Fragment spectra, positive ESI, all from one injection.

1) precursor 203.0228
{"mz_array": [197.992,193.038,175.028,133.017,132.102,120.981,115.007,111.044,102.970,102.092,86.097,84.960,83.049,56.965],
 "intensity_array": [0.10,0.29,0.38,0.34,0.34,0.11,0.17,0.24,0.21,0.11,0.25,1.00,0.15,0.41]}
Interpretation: Reads as calcium adduct ion (CaC6H11O5+). Estimated probability 0.66. Retention time: 0.5 min.

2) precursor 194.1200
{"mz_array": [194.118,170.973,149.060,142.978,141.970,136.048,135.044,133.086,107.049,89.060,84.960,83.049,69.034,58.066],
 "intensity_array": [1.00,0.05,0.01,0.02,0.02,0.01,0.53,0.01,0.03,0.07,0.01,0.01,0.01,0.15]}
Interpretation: C11H16NO2+; most likely C11H15NO2 as [M+H]+. No structure assigned. Estimated probability 0.84. Retention time: 0.8 min.
Assigned peaks: m/z 58.066 C3H8N+ | m/z 107.049 C7H7O+ (C4H9NO lost) | m/z 135.044 C8H7O2+ (C3H9N lost) | m/z 194.118 precursor
Ranked candidates for C11H15NO2 [M+H]+: Butyl 4-aminobenzoate, CCCCOC(=O)c1ccc(N)cc1, p=20% | pentyl pyridine-4-carboxylate, CCCCCOC(=O)c1ccncc1, p=4% | something else, p=76%

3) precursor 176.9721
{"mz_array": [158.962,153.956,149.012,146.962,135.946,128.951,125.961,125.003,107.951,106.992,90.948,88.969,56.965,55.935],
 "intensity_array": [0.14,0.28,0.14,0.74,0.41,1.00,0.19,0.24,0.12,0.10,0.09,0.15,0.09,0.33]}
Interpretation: Reads as inorganic or metal-containing ion. Estimated probability 0.80. Retention time: 0.6 min.

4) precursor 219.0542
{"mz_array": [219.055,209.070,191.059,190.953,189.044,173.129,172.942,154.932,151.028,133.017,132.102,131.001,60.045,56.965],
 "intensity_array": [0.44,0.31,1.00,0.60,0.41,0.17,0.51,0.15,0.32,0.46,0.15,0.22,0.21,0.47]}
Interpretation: Reads as calcium adduct ion (CaC7H15O5+). Estimated probability 0.52. Retention time: 0.6 min.

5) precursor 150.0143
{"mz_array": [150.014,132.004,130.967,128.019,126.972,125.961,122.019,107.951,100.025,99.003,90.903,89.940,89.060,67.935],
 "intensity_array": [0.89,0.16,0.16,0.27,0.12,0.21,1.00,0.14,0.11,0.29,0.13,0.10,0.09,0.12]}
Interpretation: Reads as inorganic or metal-containing ion. This scan alone may not settle the call. Estimated probability 0.78. Retention time: 0.7 min.

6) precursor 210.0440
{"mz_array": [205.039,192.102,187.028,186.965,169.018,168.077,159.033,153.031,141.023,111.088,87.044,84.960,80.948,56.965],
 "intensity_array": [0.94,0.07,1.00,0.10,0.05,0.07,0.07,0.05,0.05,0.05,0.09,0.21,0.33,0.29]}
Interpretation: Reads as calcium adduct ion (CaC8H12NO3+). Estimated probability 0.65. Retention time: 0.8 min.

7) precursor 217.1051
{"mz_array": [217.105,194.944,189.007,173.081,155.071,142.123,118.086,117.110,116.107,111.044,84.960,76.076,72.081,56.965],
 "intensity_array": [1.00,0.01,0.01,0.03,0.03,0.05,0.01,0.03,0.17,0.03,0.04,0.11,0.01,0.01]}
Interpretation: Tentative composition C9H14N4NaO+. This scan alone may not settle the call. Retention time: 0.5 min.

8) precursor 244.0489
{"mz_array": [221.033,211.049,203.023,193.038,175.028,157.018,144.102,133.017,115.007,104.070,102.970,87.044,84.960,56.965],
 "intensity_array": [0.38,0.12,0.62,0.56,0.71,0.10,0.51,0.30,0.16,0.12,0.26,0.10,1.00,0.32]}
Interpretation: Reads as calcium adduct ion (CaC8H14NO5+). Estimated probability 0.81. Retention time: 0.5 min.

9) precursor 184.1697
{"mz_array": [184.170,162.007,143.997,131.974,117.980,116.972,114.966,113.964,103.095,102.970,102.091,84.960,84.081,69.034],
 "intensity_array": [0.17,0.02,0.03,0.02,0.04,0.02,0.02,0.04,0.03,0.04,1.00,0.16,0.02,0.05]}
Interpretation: C11H22NO+; most likely C11H21NO as [M+H]+. No structure assigned. Estimated probability 0.81. Retention time: 0.6 min.
Assigned peaks: m/z 69.034 C4H5O+ | m/z 102.091 C5H12NO+ (C6H10 lost) | m/z 184.170 precursor

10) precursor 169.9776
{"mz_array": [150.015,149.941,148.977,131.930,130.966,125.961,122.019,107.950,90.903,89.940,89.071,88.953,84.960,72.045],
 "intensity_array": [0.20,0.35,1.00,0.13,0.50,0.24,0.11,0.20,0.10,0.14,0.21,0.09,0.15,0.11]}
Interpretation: Reads as inorganic or metal-containing ion. Estimated probability 0.80. Retention time: 0.6 min.

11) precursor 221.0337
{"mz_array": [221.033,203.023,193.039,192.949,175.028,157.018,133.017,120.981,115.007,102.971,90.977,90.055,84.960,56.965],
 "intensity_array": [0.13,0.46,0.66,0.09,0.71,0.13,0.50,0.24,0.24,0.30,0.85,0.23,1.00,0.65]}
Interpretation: Reads as calcium adduct ion (CaC6H13O6+). Estimated probability 0.86. Retention time: 0.6 min.

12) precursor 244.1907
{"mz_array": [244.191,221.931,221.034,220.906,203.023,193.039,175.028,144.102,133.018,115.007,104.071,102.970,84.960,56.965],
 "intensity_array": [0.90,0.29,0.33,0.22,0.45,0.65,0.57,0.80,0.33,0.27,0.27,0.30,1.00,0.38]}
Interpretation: Tentative composition C13H26NO3+. Some main peaks are unassigned, so the spectrum may be mixed. Retention time: 0.5 min.

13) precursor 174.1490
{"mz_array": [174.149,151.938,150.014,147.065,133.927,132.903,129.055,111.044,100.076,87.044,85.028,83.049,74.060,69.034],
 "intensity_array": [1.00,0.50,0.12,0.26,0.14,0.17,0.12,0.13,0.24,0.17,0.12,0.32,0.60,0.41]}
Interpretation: [M+H]+ of C9H19NO2; probably CC1(C)CC(O)CC(C)(C)N1O or a near isomer. Estimated probability 0.78. Retention time: 0.6 min.
Assigned peaks: m/z 69.034 C4H5O+ | m/z 74.060 C3H8NO+ | m/z 83.049 C5H7O+ (C4H13NO lost) | m/z 85.028 C4H5O2+ (C5H15N lost) | m/z 87.044 C4H7O2+ (C5H13N lost) | m/z 100.076 C5H10NO+ (C4H10O lost) | m/z 174.149 precursor
Ranked candidates for C9H19NO2 [M+H]+: CC1(C)CC(O)CC(C)(C)N1O, p=42% | 1-methoxy-2,2,5,5-tetramethylpyrrolidin-3-ol, CON1C(C)(C)CC(O)C1(C)C, p=5% | 3,3,7,7-tetramethyloxazepan-5-ol, CC1(C)CC(O)CC(C)(C)ON1, p=3% | something else, p=50%

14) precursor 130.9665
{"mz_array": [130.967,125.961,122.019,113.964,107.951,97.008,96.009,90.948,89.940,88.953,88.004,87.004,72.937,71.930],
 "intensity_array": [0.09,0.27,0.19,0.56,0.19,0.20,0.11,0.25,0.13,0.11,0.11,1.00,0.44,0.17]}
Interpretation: Reads as iron adduct ion (FeC2H5NO2+). Estimated probability 0.97. Retention time: 0.6 min.

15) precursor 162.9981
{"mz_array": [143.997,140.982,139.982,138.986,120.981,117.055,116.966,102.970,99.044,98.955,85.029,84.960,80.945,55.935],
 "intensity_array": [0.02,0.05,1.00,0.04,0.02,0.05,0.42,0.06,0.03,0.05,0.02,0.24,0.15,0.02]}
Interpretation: Reads as inorganic or metal-containing ion. This scan alone may not settle the call. Estimated probability 0.78. Retention time: 0.7 min.

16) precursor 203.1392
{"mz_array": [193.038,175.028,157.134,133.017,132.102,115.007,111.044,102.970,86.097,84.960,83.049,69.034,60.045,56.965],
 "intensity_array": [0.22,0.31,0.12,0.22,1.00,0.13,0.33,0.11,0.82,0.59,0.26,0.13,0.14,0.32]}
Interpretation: C9H19N2O3+; most likely C9H18N2O3 as [M+H]+. No structure assigned. Likely class: Carboxylic acids and derivatives. Estimated probability 0.87. Retention time: 0.6 min.
Assigned peaks: m/z 60.045 C2H6NO+ | m/z 69.034 C4H5O+ | m/z 83.049 C5H7O+ | m/z 86.097 C5H12N+ | m/z 111.044 C6H7O2+ (C3H12N2O lost) | m/z 132.102 C6H14NO2+ (C3H5NO lost) | m/z 157.134 C8H17N2O+ (CH2O2 lost)
Ranked candidates for C9H18N2O3 [M+H]+: Ala-Ile, CCC(C)C(NC(=O)C(C)N)C(=O)O, p=35% | Ala-Leu, CC(C)CC(NC(=O)C(C)N)C(=O)O, p=19% | something else, p=46%

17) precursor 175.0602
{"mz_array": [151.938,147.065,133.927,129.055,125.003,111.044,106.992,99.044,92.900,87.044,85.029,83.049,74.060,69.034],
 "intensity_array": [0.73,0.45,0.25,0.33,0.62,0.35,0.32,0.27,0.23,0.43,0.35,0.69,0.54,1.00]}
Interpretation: C7H11O5+; most likely C7H10O5 as [M+H]+. No structure assigned. Estimated probability 0.70. Retention time: 0.6 min.
Assigned peaks: m/z 69.034 C4H5O+ | m/z 83.049 C5H7O+ (C2H4O4 lost) | m/z 85.029 C4H5O2+ (C3H6O3 lost) | m/z 87.044 C4H7O2+ (C3H4O3 lost) | m/z 99.044 C5H7O2+ (C2H4O3 lost) | m/z 111.044 C6H7O2+ (CH2O2 + H2O lost) | m/z 129.055 C6H9O3+ (CH2O2 lost) | m/z 147.065 C6H11O4+ (CO lost)
Ranked candidates: O=COC1COC2C(O)COC12 as [M+H]+, p=41% | [2-(3,4-dihydroxyoxolan-2-yl)-2-hydroxyethyl] formate, O=COCC(O)C1OCC(O)C1O as [M+H-H2O]+, p=6% | 3,5,10,11-tetraoxatricyclo[6.2.1.02,6]undecan-7-ol, OC1C2COC(O2)C2OCOC12 as [M+H]+, p=6% | something else, p=47%

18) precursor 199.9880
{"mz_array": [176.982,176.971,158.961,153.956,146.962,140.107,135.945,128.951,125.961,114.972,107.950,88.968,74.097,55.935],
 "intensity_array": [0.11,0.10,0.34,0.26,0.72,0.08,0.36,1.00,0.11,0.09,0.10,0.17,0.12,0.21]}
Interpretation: Reads as inorganic or metal-containing ion. Estimated probability 0.80. Retention time: 0.6 min.

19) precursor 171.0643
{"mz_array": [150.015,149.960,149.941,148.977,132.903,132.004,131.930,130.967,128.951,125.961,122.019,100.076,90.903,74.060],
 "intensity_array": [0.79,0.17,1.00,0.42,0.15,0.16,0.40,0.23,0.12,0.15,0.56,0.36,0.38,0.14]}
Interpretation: Tentative composition C8H11O4+. This scan alone may not settle the call. Some main peaks are unassigned, so the spectrum may be mixed. Retention time: 0.6 min.

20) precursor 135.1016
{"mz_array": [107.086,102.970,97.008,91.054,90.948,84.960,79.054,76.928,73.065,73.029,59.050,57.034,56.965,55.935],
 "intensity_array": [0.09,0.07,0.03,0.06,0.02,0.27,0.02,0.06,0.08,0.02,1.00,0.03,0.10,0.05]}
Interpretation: C6H15O3+; most likely C6H14O3 as [M+H]+. No structure assigned. Likely class: Organooxygen compounds. This scan alone may not settle the call. Estimated probability 0.91. Retention time: 0.5 min.
Assigned peaks: m/z 59.050 C3H7O+ (C3H8O2 lost) | m/z 73.065 C4H9O+ (C2H6O2 lost)
Ranked candidates for C6H14O3 [M+H]+: Diglyme, COCCOCCOC, p=4% | poly(propylene glycol) macromolecule, CC(O)COC(C)CO, p=3% | 1,1'-oxydi-2-propanol, CC(O)COCC(C)O, p=3% | something else, p=90%

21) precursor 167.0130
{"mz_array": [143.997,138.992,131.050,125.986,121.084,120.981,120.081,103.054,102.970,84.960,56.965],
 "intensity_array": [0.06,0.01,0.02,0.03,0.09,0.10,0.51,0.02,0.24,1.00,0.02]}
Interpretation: Reads as calcium adduct ion (CaC5H7N2O2+). Estimated probability 0.86. Retention time: 0.6 min.

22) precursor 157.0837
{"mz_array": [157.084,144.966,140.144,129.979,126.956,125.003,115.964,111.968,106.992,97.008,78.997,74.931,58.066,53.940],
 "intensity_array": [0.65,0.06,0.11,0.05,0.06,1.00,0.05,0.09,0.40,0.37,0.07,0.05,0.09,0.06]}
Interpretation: Tentative composition C6H14NaO3+. This scan alone may not settle the call. Some main peaks are unassigned, so the spectrum may be mixed. Retention time: 0.6 min.

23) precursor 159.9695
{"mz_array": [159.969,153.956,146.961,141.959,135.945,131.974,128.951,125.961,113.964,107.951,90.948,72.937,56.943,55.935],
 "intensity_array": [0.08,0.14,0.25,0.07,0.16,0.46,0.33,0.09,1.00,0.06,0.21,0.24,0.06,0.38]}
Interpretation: Reads as inorganic or metal-containing ion. Estimated probability 0.80. Retention time: 0.7 min.

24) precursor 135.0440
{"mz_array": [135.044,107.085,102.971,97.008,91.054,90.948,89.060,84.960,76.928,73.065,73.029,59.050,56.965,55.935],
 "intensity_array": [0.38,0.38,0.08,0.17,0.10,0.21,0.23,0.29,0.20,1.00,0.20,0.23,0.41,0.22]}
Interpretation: Tentative composition C8H7O2+. This scan alone may not settle the call. Some main peaks are unassigned, so the spectrum may be mixed. Retention time: 0.8 min.

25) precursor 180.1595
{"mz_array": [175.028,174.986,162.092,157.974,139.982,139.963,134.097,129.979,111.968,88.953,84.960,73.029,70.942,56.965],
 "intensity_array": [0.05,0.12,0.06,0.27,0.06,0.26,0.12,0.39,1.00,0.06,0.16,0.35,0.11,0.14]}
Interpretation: Reads as inorganic or metal-containing ion. Estimated probability 0.80. Retention time: 0.5 min.

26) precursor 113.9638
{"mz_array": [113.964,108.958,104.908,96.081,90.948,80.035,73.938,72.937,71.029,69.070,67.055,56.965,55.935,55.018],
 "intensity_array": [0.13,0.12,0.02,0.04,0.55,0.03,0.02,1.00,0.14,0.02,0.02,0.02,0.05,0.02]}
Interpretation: Reads as iron adduct ion (FeC2H4NO+). Estimated probability 0.97. Retention time: 0.6 min.

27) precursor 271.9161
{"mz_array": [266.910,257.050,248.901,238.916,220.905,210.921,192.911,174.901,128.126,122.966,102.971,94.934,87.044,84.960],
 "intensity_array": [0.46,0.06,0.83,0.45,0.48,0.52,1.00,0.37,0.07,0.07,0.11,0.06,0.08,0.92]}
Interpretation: Reads as inorganic or metal-containing ion. Estimated probability 0.80. Retention time: 0.7 min.

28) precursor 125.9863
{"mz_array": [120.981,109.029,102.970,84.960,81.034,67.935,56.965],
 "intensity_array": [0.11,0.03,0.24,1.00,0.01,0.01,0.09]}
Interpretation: Reads as calcium adduct ion (CaC3H4NO2+). Estimated probability 0.65. Retention time: 0.7 min.

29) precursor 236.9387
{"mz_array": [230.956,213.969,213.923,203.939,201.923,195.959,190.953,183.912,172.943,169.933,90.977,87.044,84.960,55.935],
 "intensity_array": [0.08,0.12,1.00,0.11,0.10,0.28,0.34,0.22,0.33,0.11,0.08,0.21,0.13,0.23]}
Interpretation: Reads as inorganic or metal-containing ion. Estimated probability 0.80. Retention time: 0.8 min.

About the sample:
Source given for the study: environmental samples
Acquired on: Q Exactive
Preparation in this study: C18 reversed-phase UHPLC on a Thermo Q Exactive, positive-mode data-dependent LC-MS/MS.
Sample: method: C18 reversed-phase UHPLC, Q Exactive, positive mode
Data set: EMP 500 Metabolomics
Tags: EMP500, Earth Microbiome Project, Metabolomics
